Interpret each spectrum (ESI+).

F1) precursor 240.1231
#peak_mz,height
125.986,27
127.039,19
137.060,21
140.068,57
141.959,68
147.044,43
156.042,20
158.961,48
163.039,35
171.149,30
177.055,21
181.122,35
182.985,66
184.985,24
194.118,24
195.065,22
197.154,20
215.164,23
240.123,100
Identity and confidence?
Composition C12H18NO4+; not identified further. This scan alone may not settle the call. Some main peaks are unassigned, so the spectrum may be mixed.

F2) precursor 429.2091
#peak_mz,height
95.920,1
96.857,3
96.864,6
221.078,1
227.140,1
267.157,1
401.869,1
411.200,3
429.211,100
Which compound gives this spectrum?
Mass differences fit H2O to 411.200, C6H10O5 to 267.157.

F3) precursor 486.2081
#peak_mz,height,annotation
69.035,9,C4H5O+
71.050,4,C4H7O+
81.034,26,C5H5O+
83.050,7,C5H7O+
96.859,13,
96.866,5,
99.045,12,C5H7O2+
109.029,8,C6H5O2+
175.087,11,C10H11N2O+
191.082,100,C10H11N2O2+
289.119,13,C15H17N2O4+
307.129,63,C15H19N2O5+
325.140,50,C15H21N2O6+
331.129,13,C14H21NO8+•
349.140,18,C17H21N2O6+
389.173,8,C20H25N2O6+
397.141,8,C21H21N2O6+
407.182,5,C20H27N2O7+
415.151,19,C21H23N2O7+
433.161,35,C21H25N2O8+
451.172,69,C21H27N2O9+
469.184,16,C21H29N2O10+
Annotation?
C21H32N3O10+; most likely C21H28N2O10 as [M+NH4]+. No structure assigned. Estimated probability 0.72.

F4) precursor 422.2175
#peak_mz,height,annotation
130.086,11,C6H12NO2+
135.117,7,C10H15+
141.959,12,
146.081,100,C6H12NO3+
147.085,7,
153.127,5,C10H17O+
158.961,5,
163.039,83,C9H7O3+
164.042,7,
171.149,5,
181.050,23,C9H9O4+
181.122,9,C11H17O2+
182.985,13,
220.061,8,C11H10NO4+
295.045,40,
296.048,6,
325.092,24,
355.173,10,
378.249,22,
399.142,8,
406.244,6,
422.217,11,precursor
Annotation?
C22H32NO7+; most likely C22H31NO7 as [M+H]+. No structure assigned. Estimated probability 0.76.

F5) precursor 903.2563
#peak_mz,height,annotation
71.050,3,
85.029,4,
89.039,3,
117.034,3,
135.045,6,C8H7O2+
145.029,7,C9H5O2+
163.040,100,C9H7O3+
181.050,6,C9H9O4+
287.056,27,C15H11O6+
307.082,4,
325.093,7,C15H17O8+
433.114,2,
Best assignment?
Tentatively CC1OC(Oc2cc(O)c3c(=O)c(OC4OC(COC(=O)C=Cc5ccc(O)c(O)c5)C(O)C(O)C4OC4OC(C)C(O)C(O)C4O)c(-c4ccc(O)cc4)oc3c2)C(O)C(O)C1O or a related isomer (C42H46O22, [M+H]+). Likely class: Flavonoids. Estimated probability 0.53.
Possible structures for C42H46O22 [M+H]+ (probability): CC1OC(Oc2cc(O)c3c(=O)c(OC4OC(C)C(O)C(O)C4OC4OC(COC(=O)C=Cc5ccc(O)c(O)c5)C(O)C(O)C4O)c(-c4ccc(O)cc4)oc3c2)C(O)C(O)C1O, p=0.24 | CC1OC(Oc2cc(O)c3c(=O)c(OC4OC(COC(=O)C=Cc5ccc(O)c(O)c5)C(O)C(O)C4OC4OC(C)C(O)C(O)C4O)c(-c4ccc(O)cc4)oc3c2)C(O)C(O)C1O, p=0.08 | CC1OC(Oc2cc(O)c3c(=O)c(OC4OC(C)C(O)C(OC5OC(COC(=O)C=Cc6ccc(O)c(O)c6)C(O)C(O)C5O)C4O)c(-c4ccc(O)cc4)oc3c2)C(O)C(O)C1O, p=0.07 | other, p=0.61

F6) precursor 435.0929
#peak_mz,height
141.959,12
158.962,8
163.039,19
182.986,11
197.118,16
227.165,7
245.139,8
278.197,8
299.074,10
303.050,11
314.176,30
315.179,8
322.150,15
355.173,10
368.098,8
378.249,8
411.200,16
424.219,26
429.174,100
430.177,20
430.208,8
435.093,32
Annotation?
Tentative composition C20H19O11+. Some main peaks are unassigned, so the spectrum may be mixed.

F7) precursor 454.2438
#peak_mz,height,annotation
135.117,27,C10H15+
141.959,34,
153.127,25,C10H17O+
158.961,21,
163.039,100,C9H7O3+
175.148,19,C13H19+
177.055,21,C10H9O3+
181.050,30,C9H9O4+
182.985,34,
197.117,38,C11H17O3+
242.175,16,C13H24NO3+
278.196,26,C13H28NO5+
295.045,58,
299.074,18,
301.034,27,
303.050,38,
322.150,70,C13H24NO8+
325.092,22,C15H17O8+
355.173,47,
378.249,72,
451.124,24,
454.244,33,precursor
Best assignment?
Tentative composition C23H36NO8+. Estimated probability 0.53.

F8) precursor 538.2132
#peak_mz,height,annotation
87.107,13,
93.071,14,C7H9+
96.861,82,
105.071,13,C8H9+
121.101,11,C9H13+
135.081,16,C9H11O+
145.102,27,C11H13+
163.112,52,C11H15O+
191.106,84,
191.183,12,
209.118,20,C12H17O3+
217.256,12,
284.203,13,C19H26NO+
286.345,10,
295.115,12,
323.116,16,
341.124,100,C16H21O8+
355.116,12,
450.699,10,
What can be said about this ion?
Tentative composition C22H36NO14+. Estimated probability 0.67.
Possible structures for C22H32O14 [M+NH4]+ (probability): COc1cc(CCC(=O)OCC2OC(OC3(CO)OC(CO)C(O)C3O)C(O)C(O)C2O)ccc1O, p=0.13 | other, p=0.87

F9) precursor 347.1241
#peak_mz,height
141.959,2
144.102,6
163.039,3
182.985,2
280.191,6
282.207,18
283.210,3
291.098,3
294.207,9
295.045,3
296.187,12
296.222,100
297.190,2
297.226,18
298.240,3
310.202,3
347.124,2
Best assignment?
Tentative composition C17H19N2O6+. This scan alone may not settle the call. Some main peaks are unassigned, so the spectrum may be mixed.

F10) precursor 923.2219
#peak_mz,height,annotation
149.022,4,
347.075,6,C15H16NaO8+
473.107,100,C21H22NaO11+
Which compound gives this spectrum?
Tentative composition C42H44NaO22+. Estimated probability 0.89.

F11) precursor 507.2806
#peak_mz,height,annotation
69.035,8,C4H5O+
81.071,5,C6H9+
83.087,4,C6H11+
85.030,4,C4H5O2+
87.045,6,C4H7O2+
93.071,3,
95.087,14,C7H11+
96.864,7,
97.029,10,C5H5O2+
99.081,6,C6H11O+
107.086,15,C8H11+
109.102,3,
111.081,4,
115.040,11,C5H7O3+
121.102,27,C9H13+
125.098,3,
133.050,10,C5H9O4+
135.118,6,C10H15+
177.164,100,C13H21+
195.175,20,C13H23O+
213.186,55,C13H25O2+
375.240,3,
Which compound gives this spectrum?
C24H43O11+; most likely C24H42O11 as [M+H]+. No structure assigned. Estimated probability 0.85.

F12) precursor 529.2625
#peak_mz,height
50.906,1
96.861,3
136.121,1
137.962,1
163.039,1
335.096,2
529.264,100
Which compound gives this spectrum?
Composition C24H42NaO11+; not identified further. This ion alone may not settle the call.

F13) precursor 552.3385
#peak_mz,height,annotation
146.081,89,C6H12NO3+
163.039,36,C9H7O3+
177.164,81,C13H21+
195.175,33,C13H23O+
213.185,73,C13H25O2+
295.045,33,
375.238,96,C19H35O7+
376.242,20,
378.249,33,C18H36NO7+
380.192,29,C16H30NO9+
385.147,42,
408.223,20,C18H34NO9+
411.199,21,
434.275,22,C21H40NO8+
479.082,32,
488.083,24,
492.114,51,
507.281,100,C24H43O11+
508.284,25,
524.307,34,C24H46NO11+
529.262,74,
552.338,37,precursor
Which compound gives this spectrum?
Tentative composition C26H50NO11+. Estimated probability 0.53.

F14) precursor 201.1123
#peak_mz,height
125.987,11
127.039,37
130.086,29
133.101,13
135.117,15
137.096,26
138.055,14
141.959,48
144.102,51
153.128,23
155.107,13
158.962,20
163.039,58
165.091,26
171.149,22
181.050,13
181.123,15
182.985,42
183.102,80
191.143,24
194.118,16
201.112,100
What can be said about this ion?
C10H17O4+; most likely C10H16O4 as [M+H]+. No structure assigned. Some main peaks are unassigned, so the spectrum may be mixed.

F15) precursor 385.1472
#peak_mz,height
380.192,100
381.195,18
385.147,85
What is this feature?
Composition C16H26NaO9+; not identified further. This scan alone may not settle the call. Some main peaks are unassigned, so the spectrum may be mixed.

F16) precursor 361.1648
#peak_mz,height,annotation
91.055,14,C7H7+
96.859,16,
96.864,10,
105.071,10,C8H9+
119.050,11,C8H7O+
137.060,90,C8H9O2+
149.060,11,C9H9O2+
151.076,100,C9H11O2+
161.060,74,C10H9O2+
161.097,17,C11H13O+
163.076,27,C10H11O2+
189.092,95,C12H13O2+
195.081,10,C14H11O+
207.102,90,C12H15O3+
227.108,25,C15H15O2+
253.124,13,C17H17O2+
255.103,24,C16H15O3+
281.117,10,
285.112,20,
287.129,66,C17H19O4+
313.144,50,C19H21O4+
331.154,46,C19H23O5+
Best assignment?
C20H25O6+; most likely C20H24O6 as [M+H]+. No structure assigned. Estimated probability 0.89.
Possible structures (probability): Dihydrodehydrodiconiferyl alcohol, COc1cc(C2Oc3c(OC)cc(CCCO)cc3C2CO)ccc1O as [M+H]+, p=0.22 | COc1cc(C2Oc3c(OC)cc(C(O)C(C)O)cc3C2C)ccc1O as [M+H]+, p=0.05 | 4,7,9,9'-Tetrahydroxy-3,3'-dimethoxy-8-O-4'-neolignan, COc1cc(C(O)C(CO)Oc2ccc(CCCO)cc2OC)ccc1O as [M+H-H2O]+, p=0.03 | other, p=0.70

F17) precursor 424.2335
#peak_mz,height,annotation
91.101,6,
93.901,6,
96.863,49,
137.060,31,C8H9O2+
147.044,8,C9H7O2+
148.962,5,
151.076,24,C9H11O2+
157.065,7,C11H9O+
161.061,33,C10H9O2+
163.076,26,C10H11O2+
181.086,6,
189.092,39,C12H13O2+
202.060,6,
207.103,65,C12H15O3+
227.129,9,C12H19O4+
255.103,9,
256.128,6,
276.033,6,
287.130,13,
313.145,14,C19H21O4+
331.155,100,C19H23O5+
331.192,8,C20H27O4+
Identity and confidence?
Tentative composition C22H34NO7+. Estimated probability 0.51.

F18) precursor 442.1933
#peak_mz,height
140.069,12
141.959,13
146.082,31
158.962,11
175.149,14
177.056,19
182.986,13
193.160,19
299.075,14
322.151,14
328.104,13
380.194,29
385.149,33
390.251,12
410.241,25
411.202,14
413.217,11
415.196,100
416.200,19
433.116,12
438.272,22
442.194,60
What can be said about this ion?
By mass alone: 146.082 C6H12NO3+.

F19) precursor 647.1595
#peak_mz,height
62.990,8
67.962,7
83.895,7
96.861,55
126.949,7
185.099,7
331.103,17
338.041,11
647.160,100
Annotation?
Tentative composition C28H32NaO16+.

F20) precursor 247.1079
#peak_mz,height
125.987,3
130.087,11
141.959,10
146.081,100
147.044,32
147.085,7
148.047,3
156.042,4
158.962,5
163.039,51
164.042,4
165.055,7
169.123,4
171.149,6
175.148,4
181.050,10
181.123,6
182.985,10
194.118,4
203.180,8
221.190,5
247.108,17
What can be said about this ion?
C13H15N2O3+; most likely C13H14N2O3 as [M+H]+. No structure assigned.

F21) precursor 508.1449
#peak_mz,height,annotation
85.029,5,C4H5O2+
96.863,3,
113.024,3,
287.055,100,C15H11O6+
463.088,10,C21H19O12+
Best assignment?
Tentative composition C23H26NO12+. Estimated probability 0.89.
Possible structures for C23H22O12 [M+NH4]+ (probability): CC(=O)OCC1OC(Oc2cc(O)c3c(=O)cc(-c4ccc(O)c(O)c4)oc3c2)C(O)C(O)C1O, p=0.09 | CC(=O)OCC1OC(Oc2cc(O)c3c(=O)c(O)c(-c4ccc(O)cc4)oc3c2)C(O)C(O)C1O, p=0.05 | other, p=0.86

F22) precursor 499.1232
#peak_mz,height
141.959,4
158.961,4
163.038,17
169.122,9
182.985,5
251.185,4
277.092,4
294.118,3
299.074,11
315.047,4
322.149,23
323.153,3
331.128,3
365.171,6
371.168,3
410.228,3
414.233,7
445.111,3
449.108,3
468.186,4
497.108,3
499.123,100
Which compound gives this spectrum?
Composition C25H23O11+; not identified further. This ion alone may not settle the call.
